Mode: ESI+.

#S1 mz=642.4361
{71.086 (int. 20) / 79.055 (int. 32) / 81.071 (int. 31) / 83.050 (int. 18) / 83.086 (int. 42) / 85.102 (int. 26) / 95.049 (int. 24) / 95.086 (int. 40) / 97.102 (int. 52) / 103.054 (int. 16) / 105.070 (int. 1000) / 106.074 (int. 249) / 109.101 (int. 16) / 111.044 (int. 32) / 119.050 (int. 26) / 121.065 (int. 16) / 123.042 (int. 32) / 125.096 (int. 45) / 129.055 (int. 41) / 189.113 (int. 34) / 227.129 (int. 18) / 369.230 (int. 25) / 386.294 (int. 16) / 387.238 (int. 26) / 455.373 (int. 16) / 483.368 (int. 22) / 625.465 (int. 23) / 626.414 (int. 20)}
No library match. Formula: undetermined. Small ions: 105.070 C8H9+, 97.102 C7H13+. It comes off at 15.3 min.

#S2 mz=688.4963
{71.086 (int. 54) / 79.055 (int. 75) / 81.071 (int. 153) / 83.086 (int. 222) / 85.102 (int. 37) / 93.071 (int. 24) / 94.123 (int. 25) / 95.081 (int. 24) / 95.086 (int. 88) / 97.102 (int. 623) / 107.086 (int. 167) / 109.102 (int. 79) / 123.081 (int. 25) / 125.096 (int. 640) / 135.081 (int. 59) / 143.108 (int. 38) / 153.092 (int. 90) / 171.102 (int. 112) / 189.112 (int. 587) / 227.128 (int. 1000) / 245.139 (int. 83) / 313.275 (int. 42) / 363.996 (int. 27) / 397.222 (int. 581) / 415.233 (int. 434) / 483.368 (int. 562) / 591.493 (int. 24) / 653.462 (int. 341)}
Ion formula probably C37H70NO10+. It comes off at 15.4 min.
Peak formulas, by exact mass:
  483.368 = C28H51O6+
  313.275 = C19H37O3+
  245.139 = C12H21O5+
  227.128 = C12H19O4+
  189.112 = C9H17O4+
  171.102 = C9H15O3+
  153.092 = C9H13O2+
  135.081 = C9H11O+
  125.096 = C8H13O+
  109.102 = C8H13+
  107.086 = C8H11+
  97.102 = C7H13+
  95.086 = C7H11+
  83.086 = C6H11+
  81.071 = C6H9+
  79.055 = C6H7+
  71.086 = C5H11+

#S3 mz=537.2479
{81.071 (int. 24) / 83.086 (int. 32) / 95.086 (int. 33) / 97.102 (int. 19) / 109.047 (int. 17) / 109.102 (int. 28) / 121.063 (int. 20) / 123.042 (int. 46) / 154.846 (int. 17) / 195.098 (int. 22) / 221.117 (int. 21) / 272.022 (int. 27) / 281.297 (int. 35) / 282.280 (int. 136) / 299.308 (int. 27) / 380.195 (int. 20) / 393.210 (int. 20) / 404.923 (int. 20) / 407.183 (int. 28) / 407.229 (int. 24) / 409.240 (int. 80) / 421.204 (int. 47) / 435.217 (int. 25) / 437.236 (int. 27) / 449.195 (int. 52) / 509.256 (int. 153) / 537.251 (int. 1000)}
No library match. Formula: undetermined. Mass differences fit CO to 509.256. Small ions: 81.071 C6H9+. It comes off at 14.9 min.

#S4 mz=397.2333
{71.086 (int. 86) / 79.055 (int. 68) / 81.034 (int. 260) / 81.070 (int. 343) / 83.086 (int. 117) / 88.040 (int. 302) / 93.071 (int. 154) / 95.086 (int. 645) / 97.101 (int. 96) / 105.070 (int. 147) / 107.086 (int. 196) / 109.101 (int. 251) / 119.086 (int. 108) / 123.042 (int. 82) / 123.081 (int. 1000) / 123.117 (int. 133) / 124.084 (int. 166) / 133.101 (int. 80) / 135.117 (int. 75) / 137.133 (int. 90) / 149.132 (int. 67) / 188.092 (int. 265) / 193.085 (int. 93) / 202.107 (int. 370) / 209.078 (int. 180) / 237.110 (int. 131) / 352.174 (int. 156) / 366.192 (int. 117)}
Ion formula probably C20H33N2O6+. Confidence 0.51. It comes off at 14.6 min.
Peak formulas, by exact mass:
  366.192 = C19H28NO6+
  209.078 = C6H13N2O6+
  202.107 = C9H16NO4+
  188.092 = C8H14NO4+
  149.132 = C11H17+
  137.133 = C10H17+
  135.117 = C10H15+
  133.101 = C10H13+
  123.117 = C9H15+
  123.081 = C8H11O+
  119.086 = C9H11+
  109.101 = C8H13+
  107.086 = C8H11+
  105.070 = C8H9+
  97.101 = C7H13+
  95.086 = C7H11+
  93.071 = C7H9+
  88.040 = C3H6NO2+
  83.086 = C6H11+
  81.070 = C6H9+
  81.034 = C5H5O+
  79.055 = C6H7+
  71.086 = C5H11+

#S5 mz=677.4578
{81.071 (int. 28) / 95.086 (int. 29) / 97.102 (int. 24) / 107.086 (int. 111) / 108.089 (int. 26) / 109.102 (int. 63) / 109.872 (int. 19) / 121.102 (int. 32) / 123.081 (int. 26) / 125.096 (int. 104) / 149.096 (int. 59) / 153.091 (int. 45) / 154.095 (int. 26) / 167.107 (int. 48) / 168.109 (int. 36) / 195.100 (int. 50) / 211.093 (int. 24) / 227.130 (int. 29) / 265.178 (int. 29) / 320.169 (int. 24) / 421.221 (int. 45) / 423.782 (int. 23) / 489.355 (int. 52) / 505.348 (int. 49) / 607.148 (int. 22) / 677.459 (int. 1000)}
Ion formula probably C37H66NaO9+. It comes off at 15.4 min.
Peak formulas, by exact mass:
  677.459 = C37H66NaO9+ precursor
  489.355 = C28H50NaO5+
  421.221 = C21H34NaO7+
  265.178 = C14H26NaO3+
  195.100 = C9H16NaO3+
  167.107 = C10H15O2+
  153.091 = C9H13O2+
  149.096 = C10H13O+
  125.096 = C8H13O+
  123.081 = C8H11O+
  121.102 = C9H13+
  109.102 = C8H13+
  107.086 = C8H11+
  97.102 = C7H13+
  95.086 = C7H11+
  81.071 = C6H9+

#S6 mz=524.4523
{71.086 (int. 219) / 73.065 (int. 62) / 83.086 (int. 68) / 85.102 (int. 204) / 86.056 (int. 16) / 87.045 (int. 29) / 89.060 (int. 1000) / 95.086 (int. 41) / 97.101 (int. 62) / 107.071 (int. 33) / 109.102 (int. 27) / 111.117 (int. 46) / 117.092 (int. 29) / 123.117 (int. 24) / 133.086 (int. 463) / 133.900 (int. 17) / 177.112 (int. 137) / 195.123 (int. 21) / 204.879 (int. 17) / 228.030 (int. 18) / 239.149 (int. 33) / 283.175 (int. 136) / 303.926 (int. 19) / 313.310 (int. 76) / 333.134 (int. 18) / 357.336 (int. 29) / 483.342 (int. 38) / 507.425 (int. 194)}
[M+NH4]+ of C28H58O7; a weak lead is CCCCCCCCCCCCCCCCOCCOCCOCCOCCOCCOCCO or something close to it. Class: Organooxygen compounds. Confidence 0.55. It comes off at 15.2 min.
Peak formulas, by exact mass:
  111.117 = C8H15+
  97.101 = C7H13+
  95.086 = C7H11+
  85.102 = C6H13+
  83.086 = C6H11+
  73.065 = C4H9O+
  71.086 = C5H11+
Candidates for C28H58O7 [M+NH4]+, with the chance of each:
  CCCCCCCCCCCCCCCCOCCOCCOCCOCCOCCOCCO, p=55%
  not listed, p=45%

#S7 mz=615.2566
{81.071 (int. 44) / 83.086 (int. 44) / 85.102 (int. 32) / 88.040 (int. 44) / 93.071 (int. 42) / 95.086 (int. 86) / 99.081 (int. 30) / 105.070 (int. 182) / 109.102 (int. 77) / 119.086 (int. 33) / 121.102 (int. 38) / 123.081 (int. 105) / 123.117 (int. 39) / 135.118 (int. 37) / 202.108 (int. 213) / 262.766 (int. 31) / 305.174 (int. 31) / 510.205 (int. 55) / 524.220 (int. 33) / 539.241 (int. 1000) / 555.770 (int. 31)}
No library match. Formula: undetermined. Small ions: 123.081 C8H11O+, 109.102 C8H13+, 105.070 C8H9+. It comes off at 14.7 min.

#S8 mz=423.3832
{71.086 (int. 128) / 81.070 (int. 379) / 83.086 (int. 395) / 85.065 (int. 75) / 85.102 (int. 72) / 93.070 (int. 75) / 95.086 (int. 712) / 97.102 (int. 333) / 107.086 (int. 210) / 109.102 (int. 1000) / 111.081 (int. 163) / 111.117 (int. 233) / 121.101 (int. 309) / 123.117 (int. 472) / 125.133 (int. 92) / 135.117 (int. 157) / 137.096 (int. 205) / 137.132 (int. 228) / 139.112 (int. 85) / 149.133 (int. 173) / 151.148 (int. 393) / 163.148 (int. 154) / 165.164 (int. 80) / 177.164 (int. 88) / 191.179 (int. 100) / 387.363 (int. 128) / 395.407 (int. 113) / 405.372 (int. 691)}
Likely formula C27H50O3 ([M+H]+, ion C27H51O3+). Confidence 0.74. It comes off at 14.5 min.
Peak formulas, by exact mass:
  387.363 = C27H47O+
  191.179 = C14H23+
  177.164 = C13H21+
  165.164 = C12H21+
  163.148 = C12H19+
  151.148 = C11H19+
  149.133 = C11H17+
  139.112 = C9H15O+
  137.132 = C10H17+
  137.096 = C9H13O+
  135.117 = C10H15+
  125.133 = C9H17+
  123.117 = C9H15+
  121.101 = C9H13+
  111.117 = C8H15+
  111.081 = C7H11O+
  109.102 = C8H13+
  107.086 = C8H11+
  97.102 = C7H13+
  95.086 = C7H11+
  93.070 = C7H9+
  85.102 = C6H13+
  85.065 = C5H9O+
  83.086 = C6H11+
  81.070 = C6H9+
  71.086 = C5H11+

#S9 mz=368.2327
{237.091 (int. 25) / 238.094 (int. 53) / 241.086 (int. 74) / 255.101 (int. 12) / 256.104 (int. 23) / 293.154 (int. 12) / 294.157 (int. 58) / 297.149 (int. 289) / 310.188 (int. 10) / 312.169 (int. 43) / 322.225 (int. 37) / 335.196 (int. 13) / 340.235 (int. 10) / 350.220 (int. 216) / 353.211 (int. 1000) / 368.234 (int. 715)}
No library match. Tentative formulas, best first: C22H30N3O2+ (55% of fragment height). Top candidate: [M+H]+ of C22H29N3O2. It comes off at 15.1 min.

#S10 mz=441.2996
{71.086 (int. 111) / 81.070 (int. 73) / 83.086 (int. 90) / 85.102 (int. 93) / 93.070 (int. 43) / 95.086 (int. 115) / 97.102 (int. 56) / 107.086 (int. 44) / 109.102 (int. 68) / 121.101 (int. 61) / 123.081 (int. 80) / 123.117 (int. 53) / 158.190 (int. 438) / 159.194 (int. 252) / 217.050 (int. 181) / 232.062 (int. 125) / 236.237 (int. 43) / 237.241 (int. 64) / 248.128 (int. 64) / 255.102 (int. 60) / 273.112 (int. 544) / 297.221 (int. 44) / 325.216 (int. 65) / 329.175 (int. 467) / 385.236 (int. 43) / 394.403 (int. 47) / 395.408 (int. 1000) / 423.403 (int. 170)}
Ion formula probably C28H41O4+. Some main peaks are unassigned, so the spectrum may be mixed. It comes off at 14.5 min.

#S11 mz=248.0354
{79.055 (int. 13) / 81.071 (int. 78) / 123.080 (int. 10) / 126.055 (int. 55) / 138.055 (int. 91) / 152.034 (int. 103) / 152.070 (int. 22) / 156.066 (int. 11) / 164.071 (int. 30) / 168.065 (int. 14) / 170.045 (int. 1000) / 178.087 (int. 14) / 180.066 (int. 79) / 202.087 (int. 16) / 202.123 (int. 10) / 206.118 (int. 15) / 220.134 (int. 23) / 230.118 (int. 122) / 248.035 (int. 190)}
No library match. Formula: undetermined. Small ions: 152.034 C7H6NO3+, 126.055 C6H8NO2+. It comes off at 14.6 min.

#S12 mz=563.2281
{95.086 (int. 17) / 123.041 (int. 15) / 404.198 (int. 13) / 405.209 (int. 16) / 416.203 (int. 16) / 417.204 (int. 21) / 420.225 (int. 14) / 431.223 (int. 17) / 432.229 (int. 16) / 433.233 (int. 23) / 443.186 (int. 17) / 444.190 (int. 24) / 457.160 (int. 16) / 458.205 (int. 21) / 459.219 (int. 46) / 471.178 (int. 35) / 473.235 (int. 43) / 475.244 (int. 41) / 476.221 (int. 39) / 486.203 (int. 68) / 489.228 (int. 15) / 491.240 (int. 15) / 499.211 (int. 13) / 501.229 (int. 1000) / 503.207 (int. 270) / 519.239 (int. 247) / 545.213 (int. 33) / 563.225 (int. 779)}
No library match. Formula: undetermined. Mass differences fit CO2 to 519.239. It comes off at 15.1 min.

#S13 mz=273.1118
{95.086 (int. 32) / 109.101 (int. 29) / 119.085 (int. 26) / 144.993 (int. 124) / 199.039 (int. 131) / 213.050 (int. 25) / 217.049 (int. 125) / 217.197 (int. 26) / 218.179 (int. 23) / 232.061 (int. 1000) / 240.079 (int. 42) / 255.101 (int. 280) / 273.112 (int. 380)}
Ion formula probably C16H17O4+. Some main peaks are unassigned, so the spectrum may be mixed. It comes off at 14.5 min.

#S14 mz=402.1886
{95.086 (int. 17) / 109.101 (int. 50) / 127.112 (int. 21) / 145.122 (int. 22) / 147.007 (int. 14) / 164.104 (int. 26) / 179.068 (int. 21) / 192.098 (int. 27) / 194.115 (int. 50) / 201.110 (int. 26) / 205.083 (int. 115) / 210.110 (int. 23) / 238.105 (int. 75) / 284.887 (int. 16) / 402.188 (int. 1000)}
Ion formula probably C20H29NNaO6+. Confidence 0.61. It comes off at 15.0 min.
Peak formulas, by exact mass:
  402.188 = C20H29NNaO6+ precursor
  238.105 = C10H17NNaO4+
  210.110 = C9H17NNaO3+
  205.083 = C10H14NaO3+
  201.110 = C8H18NaO4+
  194.115 = C9H17NNaO2+
  179.068 = C8H12NaO3+
  164.104 = C8H15NNaO+
  145.122 = C8H17O2+
  127.112 = C8H15O+
  109.101 = C8H13+
  95.086 = C7H11+

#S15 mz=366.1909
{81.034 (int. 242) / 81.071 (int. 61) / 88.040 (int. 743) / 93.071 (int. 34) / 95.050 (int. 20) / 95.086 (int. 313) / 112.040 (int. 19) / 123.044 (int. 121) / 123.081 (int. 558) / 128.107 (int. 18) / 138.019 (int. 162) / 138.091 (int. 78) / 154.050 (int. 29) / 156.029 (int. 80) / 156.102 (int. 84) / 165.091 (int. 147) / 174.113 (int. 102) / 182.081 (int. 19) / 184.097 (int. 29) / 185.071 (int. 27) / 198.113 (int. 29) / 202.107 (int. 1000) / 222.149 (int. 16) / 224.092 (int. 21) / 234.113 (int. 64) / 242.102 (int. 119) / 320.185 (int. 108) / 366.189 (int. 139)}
[M+H]+ of C19H27NO6; best candidate, uncertain: Harzianic acid, CCCC=CC=CC(O)=C1C(=O)C(CC(O)(C(=O)O)C(C)C)N(C)C1=O. Confidence 0.54. It comes off at 15.1 min.
Peak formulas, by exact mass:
  366.189 = C19H28NO6+ precursor
  242.102 = C11H16NO5+
  234.113 = C13H16NO3+
  202.107 = C9H16NO4+
  174.113 = C8H16NO3+
  165.091 = C10H13O2+
  156.102 = C8H14NO2+
  156.029 = C6H6NO4+
  138.091 = C8H12NO+
  138.019 = C6H4NO3+
  123.081 = C8H11O+
  123.044 = C7H7O2+
  95.086 = C7H11+
  88.040 = C3H6NO2+
  81.071 = C6H9+
  81.034 = C5H5O+
Candidates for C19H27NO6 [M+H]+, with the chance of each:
  Harzianic acid, CCCC=CC=CC(O)=C1C(=O)C(CC(O)(C(=O)O)C(C)C)N(C)C1=O, p=54%
  not listed, p=46%

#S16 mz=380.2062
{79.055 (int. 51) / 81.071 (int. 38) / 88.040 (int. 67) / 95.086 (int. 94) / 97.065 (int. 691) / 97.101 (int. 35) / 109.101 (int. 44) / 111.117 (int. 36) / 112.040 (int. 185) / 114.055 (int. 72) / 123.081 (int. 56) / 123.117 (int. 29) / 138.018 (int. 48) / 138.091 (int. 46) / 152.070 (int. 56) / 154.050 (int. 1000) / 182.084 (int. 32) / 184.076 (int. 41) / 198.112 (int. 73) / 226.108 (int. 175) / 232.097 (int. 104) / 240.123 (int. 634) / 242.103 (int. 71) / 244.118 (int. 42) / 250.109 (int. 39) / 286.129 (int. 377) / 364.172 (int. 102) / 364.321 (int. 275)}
Likely formula C20H29NO6 ([M+H]+, ion C20H30NO6+). Confidence 0.89. It comes off at 14.7 min.
Peak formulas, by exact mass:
  286.129 = C13H20NO6+
  244.118 = C11H18NO5+
  242.103 = C11H16NO5+
  240.123 = C12H18NO4+
  232.097 = C13H14NO3+
  226.108 = C11H16NO4+
  198.112 = C10H16NO3+
  184.076 = C12H10NO+
  154.050 = C7H8NO3+
  152.070 = C8H10NO2+
  138.091 = C8H12NO+
  138.018 = C6H4NO3+
  123.081 = C8H11O+
  114.055 = C5H8NO2+
  112.040 = C5H6NO2+
  109.101 = C8H13+
  97.065 = C6H9O+
  95.086 = C7H11+
  88.040 = C3H6NO2+
  79.055 = C6H7+

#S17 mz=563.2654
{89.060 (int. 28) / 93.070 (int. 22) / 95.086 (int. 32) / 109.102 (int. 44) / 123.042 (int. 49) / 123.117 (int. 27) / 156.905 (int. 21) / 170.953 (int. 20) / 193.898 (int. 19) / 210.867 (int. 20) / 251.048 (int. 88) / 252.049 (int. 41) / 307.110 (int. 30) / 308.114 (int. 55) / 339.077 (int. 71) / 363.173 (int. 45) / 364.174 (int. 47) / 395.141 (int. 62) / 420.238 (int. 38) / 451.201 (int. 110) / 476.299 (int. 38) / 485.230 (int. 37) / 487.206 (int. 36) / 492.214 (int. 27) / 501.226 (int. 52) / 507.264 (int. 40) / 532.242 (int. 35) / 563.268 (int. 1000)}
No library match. Formula: undetermined. Small ions: 123.117 C9H15+, 109.102 C8H13+, 95.086 C7H11+, 93.070 C7H9+, 89.060 C4H9O2+. Possible markers: 89.060 (polyethylene glycol unit). It comes off at 15.2 min.

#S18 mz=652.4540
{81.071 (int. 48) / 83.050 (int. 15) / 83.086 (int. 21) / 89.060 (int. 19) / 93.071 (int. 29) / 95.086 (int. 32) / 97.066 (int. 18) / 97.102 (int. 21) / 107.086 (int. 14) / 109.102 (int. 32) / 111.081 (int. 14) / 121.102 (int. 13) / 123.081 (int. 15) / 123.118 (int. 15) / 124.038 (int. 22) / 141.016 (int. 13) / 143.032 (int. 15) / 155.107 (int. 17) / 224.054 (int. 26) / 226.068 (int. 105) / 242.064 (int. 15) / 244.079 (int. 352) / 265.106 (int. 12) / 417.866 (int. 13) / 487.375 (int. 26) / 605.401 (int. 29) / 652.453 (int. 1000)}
Likely formula C38H63NO6 ([M+Na]+, ion C38H63NNaO6+). Confidence 0.84. It comes off at 15.0 min.
Peak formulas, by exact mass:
  652.453 = C38H63NNaO6+ precursor
  244.079 = C8H15NNaO6+
  242.064 = C8H13NNaO6+
  226.068 = C8H13NNaO5+
  224.054 = C8H11NNaO5+
  155.107 = C9H15O2+
  143.032 = C4H8NaO4+
  124.038 = C4H7NNaO2+
  123.118 = C9H15+
  123.081 = C8H11O+
  109.102 = C8H13+
  97.102 = C7H13+
  97.066 = C6H9O+
  95.086 = C7H11+
  93.071 = C7H9+
  83.086 = C6H11+
  83.050 = C5H7O+
  81.071 = C6H9+

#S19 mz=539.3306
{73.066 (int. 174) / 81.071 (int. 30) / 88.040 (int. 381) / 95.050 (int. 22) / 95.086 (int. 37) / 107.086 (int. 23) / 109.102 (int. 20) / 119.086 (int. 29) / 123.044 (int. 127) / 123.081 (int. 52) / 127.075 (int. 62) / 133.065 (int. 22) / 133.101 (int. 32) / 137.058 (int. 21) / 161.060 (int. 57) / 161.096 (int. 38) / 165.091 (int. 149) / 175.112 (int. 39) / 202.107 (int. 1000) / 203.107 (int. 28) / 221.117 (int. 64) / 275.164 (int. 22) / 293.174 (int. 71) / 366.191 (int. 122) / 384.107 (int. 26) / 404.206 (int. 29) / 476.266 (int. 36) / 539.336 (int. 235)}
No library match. Formula: undetermined. Small ions: 127.075 C7H11O2+, 123.081 C8H11O+, 123.044 C7H7O2+, 88.040 C3H6NO2+. It comes off at 14.7 min.

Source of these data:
Organism listed for the study: Streptomyces
Acquired on: Q Exactive
Extract: methanol
Dataset: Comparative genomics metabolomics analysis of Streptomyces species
